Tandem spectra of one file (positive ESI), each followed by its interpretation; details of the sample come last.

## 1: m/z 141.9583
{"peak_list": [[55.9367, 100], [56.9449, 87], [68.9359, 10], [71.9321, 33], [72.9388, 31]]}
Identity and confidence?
Likely inorganic or metal-containing ion. RT 6.0 min.

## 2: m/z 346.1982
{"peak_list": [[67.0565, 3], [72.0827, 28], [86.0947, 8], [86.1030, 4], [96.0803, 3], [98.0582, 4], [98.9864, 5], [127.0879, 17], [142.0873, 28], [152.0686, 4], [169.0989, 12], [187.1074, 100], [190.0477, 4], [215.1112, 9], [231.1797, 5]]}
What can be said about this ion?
Ion formula C18H29NNaO4+; adduct and structure open. Another ion of the same compound would help confirm this. Some main peaks are unassigned, so the spectrum may be mixed. RT 6.0 min.

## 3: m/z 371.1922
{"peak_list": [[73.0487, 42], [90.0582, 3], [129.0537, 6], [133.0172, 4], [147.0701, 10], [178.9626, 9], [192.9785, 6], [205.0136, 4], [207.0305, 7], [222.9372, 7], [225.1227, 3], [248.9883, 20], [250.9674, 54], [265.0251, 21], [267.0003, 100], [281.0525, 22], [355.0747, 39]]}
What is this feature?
Likely siloxane background ion. RT 6.0 min.

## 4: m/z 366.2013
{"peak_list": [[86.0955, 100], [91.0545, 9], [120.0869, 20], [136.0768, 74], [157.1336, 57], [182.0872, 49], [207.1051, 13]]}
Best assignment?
By mass alone: 136.0768 C8H10NO+, 91.0545 C7H7+, 86.0955 C5H12N+. RT 6.1 min.

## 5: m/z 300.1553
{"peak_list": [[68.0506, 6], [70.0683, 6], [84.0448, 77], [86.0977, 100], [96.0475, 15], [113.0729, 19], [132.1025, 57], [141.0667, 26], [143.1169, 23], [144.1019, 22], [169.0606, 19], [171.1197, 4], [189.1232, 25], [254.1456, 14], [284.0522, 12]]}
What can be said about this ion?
Ion C13H22N3O5+, likely [M+H]+ of C13H21N3O5; structure open. Class: Carboxylic acids and derivatives. RT 6.0 min.
Candidates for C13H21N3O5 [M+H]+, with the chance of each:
  CC(C)CC(NC(=O)CNC(=O)C1CCC(=O)N1)C(=O)O (in silico), p=15%
  not listed, p=85%
Peak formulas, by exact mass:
  68.0506 C4H6N+
  84.0448 C4H6NO+
  86.0977 C5H12N+
  132.1025 C6H14NO2+ (C7H8N2O3 lost)
  141.0667 C6H9N2O2+ (C7H13NO3 lost)
  144.1019 C7H14NO2+ (C6H8N2O3 lost)
  169.0606 C7H9N2O3+ (C6H13NO2 lost)
  189.1232 C8H17N2O3+ (C5H5NO2 lost)

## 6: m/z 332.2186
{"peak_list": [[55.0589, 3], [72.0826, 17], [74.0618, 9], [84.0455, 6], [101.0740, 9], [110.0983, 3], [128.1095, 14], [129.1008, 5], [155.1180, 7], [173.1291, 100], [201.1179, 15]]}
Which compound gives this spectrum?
Ion C15H30N3O5+, likely [M+H]+ of C15H29N3O5; structure open. A better scan would help confirm this. RT 5.9 min.
Candidates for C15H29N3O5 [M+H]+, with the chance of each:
  Thr-Val-Leu, CC(C)CC(NC(=O)C(NC(=O)C(N)C(C)O)C(C)C)C(=O)O, p=18%
  Thr-Val-Ile, CCC(C)C(NC(=O)C(NC(=O)C(N)C(C)O)C(C)C)C(=O)O, p=13%
  not listed, p=69%
Peak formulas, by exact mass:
  84.0455 C4H6NO+
  155.1180 C8H15N2O+ (C7H15NO4 lost)
  173.1291 C8H17N2O2+ (C7H13NO3 lost)

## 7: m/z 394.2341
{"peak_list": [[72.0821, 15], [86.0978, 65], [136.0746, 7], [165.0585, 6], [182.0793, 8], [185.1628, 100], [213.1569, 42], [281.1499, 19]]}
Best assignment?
Ion formula C20H32N3O5+; adduct and structure open. A better scan would help confirm this. Some main peaks are unassigned, so the spectrum may be mixed. RT 6.1 min.

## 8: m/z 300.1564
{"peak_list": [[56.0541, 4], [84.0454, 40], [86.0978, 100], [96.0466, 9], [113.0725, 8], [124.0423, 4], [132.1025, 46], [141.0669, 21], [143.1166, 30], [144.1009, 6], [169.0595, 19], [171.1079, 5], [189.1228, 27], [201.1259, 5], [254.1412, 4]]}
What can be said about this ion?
Ion formula probably C13H22N3O5+. This spectrum alone may not be enough to confirm it. RT 6.0 min.

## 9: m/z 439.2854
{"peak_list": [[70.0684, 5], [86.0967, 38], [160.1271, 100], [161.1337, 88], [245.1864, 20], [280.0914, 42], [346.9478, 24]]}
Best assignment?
By mass alone: 161.1337 C12H17+, 86.0967 C5H12N+. RT 6.1 min.

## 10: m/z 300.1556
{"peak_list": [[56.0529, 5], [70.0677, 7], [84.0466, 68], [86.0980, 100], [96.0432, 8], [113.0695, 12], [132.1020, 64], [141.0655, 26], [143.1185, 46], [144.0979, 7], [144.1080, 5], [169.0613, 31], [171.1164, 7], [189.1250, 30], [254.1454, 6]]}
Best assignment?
Ion formula probably C13H22N3O5+. This spectrum alone may not be enough to confirm it. RT 6.0 min.
Peak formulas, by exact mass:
  132.1020 C6H14NO2+ (C7H8N2O3 lost)
  141.0655 C6H9N2O2+ (C7H13NO3 lost)
  143.1185 C7H15N2O+ (C6H7NO4 lost)
  169.0613 C7H9N2O3+ (C6H13NO2 lost)
  189.1250 C8H17N2O3+ (C5H5NO2 lost)

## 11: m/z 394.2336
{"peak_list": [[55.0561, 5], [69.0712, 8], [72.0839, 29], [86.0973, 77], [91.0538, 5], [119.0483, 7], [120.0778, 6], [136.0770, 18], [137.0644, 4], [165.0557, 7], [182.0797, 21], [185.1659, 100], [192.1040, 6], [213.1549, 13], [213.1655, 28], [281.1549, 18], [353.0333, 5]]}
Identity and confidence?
[M+H]+ of C20H31N3O5; a weak lead is Leu-Val-Tyr, CC(C)CC(N)C(=O)NC(C(=O)NC(Cc1ccc(O)cc1)C(=O)O)C(C)C or something close to it. Class: Polypeptides. RT 6.0 min.
Candidates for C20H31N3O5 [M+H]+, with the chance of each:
  Leu-Val-Tyr, CC(C)CC(N)C(=O)NC(C(=O)NC(Cc1ccc(O)cc1)C(=O)O)C(C)C, p=37%
  Ile-Val-Tyr, CCC(C)C(N)C(=O)NC(C(=O)NC(Cc1ccc(O)cc1)C(=O)O)C(C)C, p=12%
  not listed, p=51%
Peak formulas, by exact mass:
  69.0712 C5H9+
  86.0973 C5H12N+
  91.0538 C7H7+
  120.0778 C3H10N3O2+
  136.0770 C8H10NO+
  165.0557 C9H9O3+
  185.1659 C10H21N2O+
  213.1655 C16H21+ (C4H11N3O5 lost)
  281.1549 C19H21O2+ (CH11N3O3 lost)

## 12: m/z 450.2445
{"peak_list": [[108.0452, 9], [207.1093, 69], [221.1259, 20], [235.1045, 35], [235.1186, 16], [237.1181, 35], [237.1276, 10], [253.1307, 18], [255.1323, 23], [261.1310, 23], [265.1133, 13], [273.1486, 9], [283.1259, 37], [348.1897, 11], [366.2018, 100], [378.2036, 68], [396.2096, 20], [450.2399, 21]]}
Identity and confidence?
By mass alone: 108.0452 C6H6NO+. RT 5.9 min.

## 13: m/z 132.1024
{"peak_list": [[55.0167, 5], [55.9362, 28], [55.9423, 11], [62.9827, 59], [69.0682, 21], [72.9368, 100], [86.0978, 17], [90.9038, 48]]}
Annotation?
Ion formula C6H14NO2+; adduct and structure open. Some main peaks are unassigned, so the spectrum may be mixed. RT 6.0 min.

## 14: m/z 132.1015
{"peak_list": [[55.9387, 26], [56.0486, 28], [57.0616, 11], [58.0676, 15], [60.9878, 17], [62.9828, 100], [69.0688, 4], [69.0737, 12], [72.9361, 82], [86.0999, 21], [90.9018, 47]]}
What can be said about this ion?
Ion formula C6H14NO2+; adduct and structure open. May be an in-source fragment. Some main peaks are unassigned, so the spectrum may be mixed. RT 6.0 min.

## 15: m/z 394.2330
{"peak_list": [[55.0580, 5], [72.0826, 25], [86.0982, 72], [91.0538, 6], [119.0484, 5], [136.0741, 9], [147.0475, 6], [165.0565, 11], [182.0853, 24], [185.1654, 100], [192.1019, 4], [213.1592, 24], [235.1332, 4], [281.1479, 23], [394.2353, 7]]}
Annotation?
Ion C20H32N3O5+, likely [M+H]+ of C20H31N3O5; structure open. Class: Polypeptides. RT 6.1 min.
Candidates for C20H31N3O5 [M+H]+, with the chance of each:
  Ile-Val-Tyr, CCC(C)C(N)C(=O)NC(C(=O)NC(Cc1ccc(O)cc1)C(=O)O)C(C)C, p=6%
  Val-Ile-Tyr, CCC(C)C(NC(=O)C(N)C(C)C)C(=O)NC(Cc1ccc(O)cc1)C(=O)O, p=5%
  not listed, p=89%
Peak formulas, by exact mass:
  91.0538 C7H7+
  119.0484 C8H7O+
  165.0565 C12H7N+•
  182.0853 C12H10N2+•
  185.1654 C10H21N2O+
  192.1019 C11H14NO2+
  213.1592 C11H21N2O2+ (C9H11NO3 lost)
  394.2353 C20H32N3O5+ (precursor)

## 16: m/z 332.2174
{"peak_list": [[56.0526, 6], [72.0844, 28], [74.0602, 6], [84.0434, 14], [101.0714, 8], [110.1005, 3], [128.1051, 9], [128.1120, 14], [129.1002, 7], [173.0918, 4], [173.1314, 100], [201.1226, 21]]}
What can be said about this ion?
Ion formula C15H30N3O5+; adduct and structure open. A better scan would help confirm this. RT 5.9 min.

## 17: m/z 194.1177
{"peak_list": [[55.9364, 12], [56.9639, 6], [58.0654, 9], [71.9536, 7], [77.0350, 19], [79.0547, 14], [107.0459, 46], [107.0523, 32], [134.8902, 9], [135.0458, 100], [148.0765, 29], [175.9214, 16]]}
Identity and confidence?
Precursor loses C2H6O to 148.0765. By mass alone: 79.0547 C6H7+, 58.0654 C3H8N+. RT 6.0 min.

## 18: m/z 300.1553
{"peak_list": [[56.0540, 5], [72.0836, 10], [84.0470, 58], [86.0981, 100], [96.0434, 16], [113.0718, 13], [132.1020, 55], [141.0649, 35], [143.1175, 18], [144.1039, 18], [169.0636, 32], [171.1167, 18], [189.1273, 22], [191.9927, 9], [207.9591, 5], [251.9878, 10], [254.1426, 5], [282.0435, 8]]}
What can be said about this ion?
Ion formula probably C13H22N3O5+. This spectrum alone may not be enough to confirm it. Some main peaks are unassigned, so the spectrum may be mixed. RT 6.0 min.

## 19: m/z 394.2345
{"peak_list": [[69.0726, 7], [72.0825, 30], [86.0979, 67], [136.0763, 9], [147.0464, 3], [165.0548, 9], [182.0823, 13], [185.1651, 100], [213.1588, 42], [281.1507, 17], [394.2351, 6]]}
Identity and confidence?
[M+H]+ of C20H31N3O5; a weak lead is Leu-Val-Tyr, CC(C)CC(N)C(=O)NC(C(=O)NC(Cc1ccc(O)cc1)C(=O)O)C(C)C or something close to it. Class: Polypeptides. RT 6.1 min.
Candidates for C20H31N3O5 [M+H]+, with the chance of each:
  Leu-Val-Tyr, CC(C)CC(N)C(=O)NC(C(=O)NC(Cc1ccc(O)cc1)C(=O)O)C(C)C, p=37%
  Ile-Val-Tyr, CCC(C)C(N)C(=O)NC(C(=O)NC(Cc1ccc(O)cc1)C(=O)O)C(C)C, p=12%
  not listed, p=51%
Peak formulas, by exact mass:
  136.0763 C8H10NO+
  165.0548 C9H9O3+
  182.0823 C9H12NO3+
  185.1651 C10H21N2O+
  213.1588 C11H21N2O2+ (C9H11NO3 lost)
  281.1507 C14H21N2O4+ (C6H11NO lost)
  394.2351 C20H32N3O5+ (precursor)

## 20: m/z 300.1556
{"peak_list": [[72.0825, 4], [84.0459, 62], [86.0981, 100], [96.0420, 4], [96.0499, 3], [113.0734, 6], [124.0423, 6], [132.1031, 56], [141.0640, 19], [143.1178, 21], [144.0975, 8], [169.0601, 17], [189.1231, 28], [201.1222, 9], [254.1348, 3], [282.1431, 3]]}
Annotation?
Ion formula probably C13H22N3O5+. This spectrum alone may not be enough to confirm it. RT 5.9 min.

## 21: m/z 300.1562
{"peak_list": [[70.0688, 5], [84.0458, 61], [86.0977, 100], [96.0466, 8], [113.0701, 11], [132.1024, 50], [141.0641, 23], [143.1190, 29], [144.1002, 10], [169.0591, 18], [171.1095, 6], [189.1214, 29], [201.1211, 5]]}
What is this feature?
By mass alone: 143.1190 C7H15N2O+, 86.0977 C5H12N+. RT 6.0 min.

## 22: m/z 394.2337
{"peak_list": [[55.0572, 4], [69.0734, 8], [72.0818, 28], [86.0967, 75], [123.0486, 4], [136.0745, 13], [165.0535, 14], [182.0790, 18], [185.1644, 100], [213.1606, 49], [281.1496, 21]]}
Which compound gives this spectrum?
[M+H]+ of C20H31N3O5; a weak lead is Leu-Val-Tyr, CC(C)CC(N)C(=O)NC(C(=O)NC(Cc1ccc(O)cc1)C(=O)O)C(C)C or something close to it. Class: Polypeptides. RT 6.1 min.
Candidates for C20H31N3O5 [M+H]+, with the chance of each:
  Leu-Val-Tyr, CC(C)CC(N)C(=O)NC(C(=O)NC(Cc1ccc(O)cc1)C(=O)O)C(C)C, p=37%
  Ile-Val-Tyr, CCC(C)C(N)C(=O)NC(C(=O)NC(Cc1ccc(O)cc1)C(=O)O)C(C)C, p=12%
  not listed, p=51%
Peak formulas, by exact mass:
  72.0818 C4H10N+
  86.0967 C5H12N+
  165.0535 C7H7N3O2+•
  185.1644 C10H21N2O+
  213.1606 C11H21N2O2+ (C9H11NO3 lost)
  281.1496 C14H21N2O4+ (C6H11NO lost)

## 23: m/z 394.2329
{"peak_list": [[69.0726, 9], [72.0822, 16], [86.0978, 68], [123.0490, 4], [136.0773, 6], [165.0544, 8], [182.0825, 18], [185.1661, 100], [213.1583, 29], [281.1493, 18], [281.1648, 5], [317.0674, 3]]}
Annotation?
Ion C20H32N3O5+, likely [M+H]+ of C20H31N3O5; structure open. Class: Polypeptides. A better scan would help confirm this. RT 6.1 min.
Candidates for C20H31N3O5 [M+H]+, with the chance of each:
  Ile-Val-Tyr, CCC(C)C(N)C(=O)NC(C(=O)NC(Cc1ccc(O)cc1)C(=O)O)C(C)C, p=6%
  Val-Ile-Tyr, CCC(C)C(NC(=O)C(N)C(C)C)C(=O)NC(Cc1ccc(O)cc1)C(=O)O, p=4%
  not listed, p=90%
Peak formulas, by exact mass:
  165.0544 C9H9O3+
  182.0825 C9H12NO3+
  185.1661 C10H21N2O+
  281.1493 C14H21N2O4+ (C6H11NO lost)
  281.1648 C18H21N2O+ (C2H11NO4 lost)

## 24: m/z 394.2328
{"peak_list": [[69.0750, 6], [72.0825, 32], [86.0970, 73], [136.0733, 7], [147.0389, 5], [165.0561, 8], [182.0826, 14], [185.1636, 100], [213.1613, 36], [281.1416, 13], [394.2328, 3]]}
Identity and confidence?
Ion formula C20H32N3O5+; adduct and structure open. Class: Polypeptides. RT 6.0 min.
Peak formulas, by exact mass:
  86.0970 C5H12N+
  165.0561 C9H9O3+
  182.0826 C9H12NO3+
  213.1613 C11H21N2O2+ (C9H11NO3 lost)
  281.1416 C18H19NO2+•
  394.2328 C20H32N3O5+ (precursor)

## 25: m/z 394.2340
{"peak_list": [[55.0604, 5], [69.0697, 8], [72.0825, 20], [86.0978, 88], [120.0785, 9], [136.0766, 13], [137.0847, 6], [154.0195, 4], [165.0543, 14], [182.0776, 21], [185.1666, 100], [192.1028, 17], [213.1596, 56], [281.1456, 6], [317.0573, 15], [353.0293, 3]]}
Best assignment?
[M+H]+ of C20H31N3O5; a weak lead is Leu-Val-Tyr, CC(C)CC(N)C(=O)NC(C(=O)NC(Cc1ccc(O)cc1)C(=O)O)C(C)C or something close to it. Class: Polypeptides. RT 6.0 min.
Candidates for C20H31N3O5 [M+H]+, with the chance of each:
  Leu-Val-Tyr, CC(C)CC(N)C(=O)NC(C(=O)NC(Cc1ccc(O)cc1)C(=O)O)C(C)C, p=36%
  Ile-Val-Tyr, CCC(C)C(N)C(=O)NC(C(=O)NC(Cc1ccc(O)cc1)C(=O)O)C(C)C, p=12%
  not listed, p=52%
Peak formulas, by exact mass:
  69.0697 C5H9+
  86.0978 C5H12N+
  136.0766 C8H10NO+
  165.0543 C9H9O3+
  182.0776 C4H12N3O5+
  185.1666 C10H21N2O+
  192.1028 C11H14NO2+
  213.1596 C11H21N2O2+ (C9H11NO3 lost)

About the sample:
Source given for the study: vinegar
Acquired on: Agilent 5977B,  TripleTOF5600
Run details: material: commercial vinegar
Dataset: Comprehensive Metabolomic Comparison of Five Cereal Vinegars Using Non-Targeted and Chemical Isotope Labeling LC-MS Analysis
